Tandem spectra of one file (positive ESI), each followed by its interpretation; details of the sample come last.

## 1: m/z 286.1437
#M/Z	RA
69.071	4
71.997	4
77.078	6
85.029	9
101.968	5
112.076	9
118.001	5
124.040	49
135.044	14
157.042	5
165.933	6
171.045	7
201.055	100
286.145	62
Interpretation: [M+H]+ of C17H19NO3, probably Piperine, O=C(C=CC=Cc1ccc2c(c1)OCO2)N1CCCCC1. Eluted at 0.3 min.
Chance of each structure for C17H19NO3 [M+H]+: Piperine, O=C(C=CC=Cc1ccc2c(c1)OCO2)N1CCCCC1: 85%; not listed: 15%
Annotated peaks: m/z 69.071 C5H9+; m/z 85.029 C4H5O2+; m/z 112.076 C6H10NO+; m/z 124.040 C6H6NO2+; m/z 135.044 C8H7O2+; m/z 171.045 C11H7O2+; m/z 201.055 C12H9O3+ (loss of C5H11N); m/z 286.145 C17H20NO3+ precursor

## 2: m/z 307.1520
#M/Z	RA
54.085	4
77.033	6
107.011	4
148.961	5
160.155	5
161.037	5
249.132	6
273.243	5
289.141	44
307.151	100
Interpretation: Best ion formula, uncertain: C15H24NaO5+. Eluted at 2.1 min.
Annotated peaks: m/z 107.011 C4H4NaO2+; m/z 289.141 C15H22NaO4+ (loss of H2O); m/z 307.151 C15H24NaO5+ precursor

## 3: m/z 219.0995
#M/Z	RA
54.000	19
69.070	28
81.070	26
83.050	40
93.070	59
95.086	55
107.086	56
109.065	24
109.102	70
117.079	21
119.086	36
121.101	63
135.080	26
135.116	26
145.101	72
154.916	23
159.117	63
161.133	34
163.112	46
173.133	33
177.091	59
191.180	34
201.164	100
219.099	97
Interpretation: Fragments with one fitting formula: 121.101 C9H13+, 119.086 C9H11+, 109.102 C8H13+, 107.086 C8H11+, 95.086 C7H11+, 93.070 C7H9+, 83.050 C5H7O+, 81.070 C6H9+, 69.070 C5H9+. No confident formula. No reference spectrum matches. Eluted at 3.0 min.

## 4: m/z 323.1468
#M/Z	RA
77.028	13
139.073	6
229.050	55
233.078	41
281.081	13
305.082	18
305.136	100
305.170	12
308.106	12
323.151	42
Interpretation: Best ion formula, uncertain: C15H24NaO6+. Eluted at 3.0 min.
Annotated peaks: m/z 139.073 C6H12NaO2+; m/z 233.078 C11H14NaO4+ (loss of C4H10O2); m/z 305.136 C15H22NaO5+ (loss of H2O)

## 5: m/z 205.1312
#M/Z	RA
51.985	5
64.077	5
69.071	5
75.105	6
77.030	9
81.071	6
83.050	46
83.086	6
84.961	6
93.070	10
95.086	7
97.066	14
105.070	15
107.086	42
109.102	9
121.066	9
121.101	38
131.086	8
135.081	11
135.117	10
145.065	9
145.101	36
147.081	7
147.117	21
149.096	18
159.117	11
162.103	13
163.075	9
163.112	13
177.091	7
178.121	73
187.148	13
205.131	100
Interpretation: Composition C10H18N2NaO+; not identified further. This scan alone may not settle the call. Eluted at 3.1 min.
Annotated peaks: m/z 69.071 C5H9+; m/z 81.071 C6H9+; m/z 83.050 C5H7O+; m/z 83.086 C6H11+; m/z 93.070 C7H9+; m/z 95.086 C7H11+; m/z 97.066 C6H9O+; m/z 105.070 C8H9+; m/z 107.086 C8H11+ (loss of C2H7N2NaO); m/z 109.102 C8H13+ (loss of C2H5N2NaO); m/z 121.066 C8H9O+ (loss of C2H9N2Na); m/z 121.101 C9H13+ (loss of CH5N2NaO); m/z 131.086 C10H11+ (loss of H7N2NaO); m/z 135.081 C9H11O+ (loss of CH7N2Na); m/z 135.117 C10H15+ (loss of H3N2NaO); m/z 149.096 C10H13O+ (loss of H5N2Na); m/z 178.121 C9H17NNaO+ (loss of HCN); m/z 205.131 C10H18N2NaO+ precursor

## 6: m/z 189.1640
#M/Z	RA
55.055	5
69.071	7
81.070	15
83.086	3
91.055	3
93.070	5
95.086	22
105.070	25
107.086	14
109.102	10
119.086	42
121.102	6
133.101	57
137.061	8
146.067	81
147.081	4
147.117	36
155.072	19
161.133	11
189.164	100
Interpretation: Composition C14H21+; not identified further. Eluted at 3.1 min.
Annotated peaks: m/z 55.055 C4H7+; m/z 69.071 C5H9+; m/z 81.070 C6H9+; m/z 83.086 C6H11+; m/z 91.055 C7H7+ (loss of C7H14); m/z 93.070 C7H9+ (loss of C7H12); m/z 95.086 C7H11+ (loss of C7H10); m/z 105.070 C8H9+ (loss of C6H12); m/z 107.086 C8H11+ (loss of C6H10); m/z 109.102 C8H13+ (loss of C6H8); m/z 119.086 C9H11+ (loss of C5H10); m/z 121.102 C9H13+ (loss of C5H8); m/z 133.101 C10H13+ (loss of C4H8); m/z 147.117 C11H15+ (loss of C3H6); m/z 161.133 C12H17+ (loss of C2H4); m/z 189.164 C14H21+ precursor

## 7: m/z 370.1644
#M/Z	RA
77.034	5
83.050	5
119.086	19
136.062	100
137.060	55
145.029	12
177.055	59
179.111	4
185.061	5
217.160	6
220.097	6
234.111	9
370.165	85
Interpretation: Best ion formula, uncertain: C21H24NO5+. This ion alone may not settle the call. Eluted at 3.1 min.
Annotated peaks: m/z 83.050 C5H7O+; m/z 119.086 C9H11+; m/z 137.060 C8H9O2+; m/z 145.029 C9H5O2+; m/z 177.055 C10H9O3+; m/z 185.061 C12H9O2+; m/z 217.160 C15H21O+; m/z 220.097 C12H14NO3+; m/z 370.165 C21H24NO5+ precursor

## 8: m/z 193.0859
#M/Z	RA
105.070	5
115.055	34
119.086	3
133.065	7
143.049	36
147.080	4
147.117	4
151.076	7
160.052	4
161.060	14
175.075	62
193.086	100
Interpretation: [M+H]+ of C11H12O3, probably Dehydrozingerone, COc1cc(C=CC(C)=O)ccc1O. Eluted at 3.2 min.
Chance of each structure for C11H12O3 [M+H]+: Dehydrozingerone, COc1cc(C=CC(C)=O)ccc1O: 79%; 4-(3-hydroxy-4-methoxyphenyl)but-3-en-2-one, COc1ccc(C=CC(C)=O)cc1O: 3%; not listed: 18%
Annotated peaks: m/z 105.070 C8H9+ (loss of C3H4O3); m/z 115.055 C9H7+ (loss of C2H6O3); m/z 119.086 C9H11+ (loss of C2H2O3); m/z 133.065 C9H9O+ (loss of C2H4O2); m/z 143.049 C10H7O+ (loss of CH6O2); m/z 147.080 C10H11O+ (loss of CH2O2); m/z 151.076 C9H11O2+ (loss of C2H2O); m/z 161.060 C10H9O2+ (loss of CH4O); m/z 175.075 C11H11O2+ (loss of H2O); m/z 193.086 C11H13O3+ precursor

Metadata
Species named by the depositors: Homo sapiens
Instrument: Q Exactive
Study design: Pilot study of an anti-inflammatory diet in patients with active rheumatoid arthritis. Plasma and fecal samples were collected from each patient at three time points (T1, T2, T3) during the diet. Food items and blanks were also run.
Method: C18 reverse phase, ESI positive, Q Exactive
Extract: methanol-water (1:1)
Dataset: Pilot Anti-inflammatory Diet in Rheumatoid Arthritis Patients with Active Disease
Accession: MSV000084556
